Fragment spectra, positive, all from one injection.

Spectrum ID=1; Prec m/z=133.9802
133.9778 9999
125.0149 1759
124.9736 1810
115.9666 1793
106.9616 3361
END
Likely inorganic or metal-containing ion. A better scan would help confirm this. Eluted at 1.0 min.

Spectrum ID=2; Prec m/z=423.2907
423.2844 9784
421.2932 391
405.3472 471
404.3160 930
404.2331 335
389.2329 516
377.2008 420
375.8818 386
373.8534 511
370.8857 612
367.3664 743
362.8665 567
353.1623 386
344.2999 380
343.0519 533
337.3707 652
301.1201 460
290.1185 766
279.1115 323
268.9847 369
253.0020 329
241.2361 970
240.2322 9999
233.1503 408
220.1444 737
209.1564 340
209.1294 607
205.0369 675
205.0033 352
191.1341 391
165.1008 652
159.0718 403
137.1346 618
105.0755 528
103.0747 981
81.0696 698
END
[M+H]+ of C20H42N2O5S; probably CCCCCCCCCCCC(=O)NCCC[N+](C)(C)CC(O)CS(=O)(=O)[O-] or a near isomer. Eluted at 4.6 min.
Annotated peaks: 81.0696 = C6H9+ | 103.0747 = C5H11O2+ | 165.1008 = C9H13N2O+ | 209.1294 = C11H17N2O2+ | 233.1503 = C10H21N2O4+ (C10H22OS lost) | 240.2322 = C15H30NO+ (C5H13NO4S lost) | 423.2844 = C20H43N2O5S+ precursor
Ranked candidates for C20H42N2O5S [M+H]+: 71% CCCCCCCCCCCC(=O)NCCC[N+](C)(C)CC(O)CS(=O)(=O)[O-] | 29% not listed

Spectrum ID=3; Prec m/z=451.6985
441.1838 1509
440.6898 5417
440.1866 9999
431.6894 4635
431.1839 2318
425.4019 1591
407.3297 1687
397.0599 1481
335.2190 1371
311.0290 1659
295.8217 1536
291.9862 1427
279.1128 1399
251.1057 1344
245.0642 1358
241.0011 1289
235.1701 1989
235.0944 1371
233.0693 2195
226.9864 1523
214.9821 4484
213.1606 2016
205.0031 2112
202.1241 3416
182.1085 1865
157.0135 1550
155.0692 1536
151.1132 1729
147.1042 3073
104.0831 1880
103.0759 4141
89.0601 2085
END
Precursor loses HF to 431.6894. Eluted at 4.6 min.

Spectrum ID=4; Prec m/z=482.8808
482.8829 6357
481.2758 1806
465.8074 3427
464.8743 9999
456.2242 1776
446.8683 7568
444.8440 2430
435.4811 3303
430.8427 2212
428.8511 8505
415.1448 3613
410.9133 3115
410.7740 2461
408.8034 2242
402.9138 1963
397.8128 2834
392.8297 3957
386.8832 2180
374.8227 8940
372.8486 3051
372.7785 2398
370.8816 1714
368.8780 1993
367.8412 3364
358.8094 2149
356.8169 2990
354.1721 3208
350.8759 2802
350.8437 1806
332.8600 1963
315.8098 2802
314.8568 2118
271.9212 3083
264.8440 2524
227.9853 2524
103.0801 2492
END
Precursor loses H2O to 464.8743, 3 H2O to 428.8511, HPO3 to 402.9138. Eluted at 1.5 min.

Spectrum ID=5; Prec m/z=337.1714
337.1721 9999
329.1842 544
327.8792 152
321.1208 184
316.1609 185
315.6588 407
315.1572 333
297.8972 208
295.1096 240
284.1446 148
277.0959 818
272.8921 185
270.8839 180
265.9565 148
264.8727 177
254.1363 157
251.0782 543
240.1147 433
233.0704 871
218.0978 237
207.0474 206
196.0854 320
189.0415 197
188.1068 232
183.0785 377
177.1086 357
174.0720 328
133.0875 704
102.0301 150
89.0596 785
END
Reads as calcium adduct ion (CaC17H29O4+). Eluted at 3.0 min.

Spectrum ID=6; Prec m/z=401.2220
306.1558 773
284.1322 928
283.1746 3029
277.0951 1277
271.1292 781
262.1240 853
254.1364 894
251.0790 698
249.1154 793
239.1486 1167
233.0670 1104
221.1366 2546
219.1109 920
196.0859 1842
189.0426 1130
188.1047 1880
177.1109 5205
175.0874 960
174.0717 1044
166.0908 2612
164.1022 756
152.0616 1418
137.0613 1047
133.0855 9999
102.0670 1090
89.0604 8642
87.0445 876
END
Unassigned. Eluted at 3.6 min.

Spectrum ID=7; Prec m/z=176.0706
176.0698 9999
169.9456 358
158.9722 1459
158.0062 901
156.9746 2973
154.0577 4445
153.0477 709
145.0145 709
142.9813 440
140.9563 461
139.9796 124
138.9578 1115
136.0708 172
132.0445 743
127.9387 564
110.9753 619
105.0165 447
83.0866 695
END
No confident match or formula. Eluted at 1.9 min.

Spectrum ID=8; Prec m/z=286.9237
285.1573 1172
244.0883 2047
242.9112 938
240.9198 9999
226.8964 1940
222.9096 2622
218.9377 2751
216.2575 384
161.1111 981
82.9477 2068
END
Precursor loses CH2O2 to 240.9198, CH2O2 + H2O to 222.9096. Eluted at 8.7 min.

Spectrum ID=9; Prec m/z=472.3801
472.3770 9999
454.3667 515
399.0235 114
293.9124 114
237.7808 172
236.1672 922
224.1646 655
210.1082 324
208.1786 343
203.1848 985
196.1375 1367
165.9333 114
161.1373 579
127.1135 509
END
Precursor loses H2O to 454.3667. Eluted at 8.2 min.

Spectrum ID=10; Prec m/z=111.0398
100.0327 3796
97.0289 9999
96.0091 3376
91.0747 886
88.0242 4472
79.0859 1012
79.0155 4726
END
Unknown. Eluted at 3.2 min.

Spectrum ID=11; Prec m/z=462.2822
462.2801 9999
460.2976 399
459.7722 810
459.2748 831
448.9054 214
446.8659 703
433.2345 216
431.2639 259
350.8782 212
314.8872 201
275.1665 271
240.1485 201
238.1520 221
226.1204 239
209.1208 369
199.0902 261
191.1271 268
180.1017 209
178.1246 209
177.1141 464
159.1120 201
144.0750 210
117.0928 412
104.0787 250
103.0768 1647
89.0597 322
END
No annotation. Eluted at 4.9 min.

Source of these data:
Species: Homo sapiens
Acquired on: maXis
Study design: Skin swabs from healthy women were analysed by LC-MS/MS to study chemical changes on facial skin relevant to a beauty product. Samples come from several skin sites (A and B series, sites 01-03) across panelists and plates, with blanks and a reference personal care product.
Clinical group: healthy
Extract: ethanol-water 1:1
Method: C18 reverse phase, ESI positive, maXis
Material: facial skin swab
Dataset: Shiseido skin samples
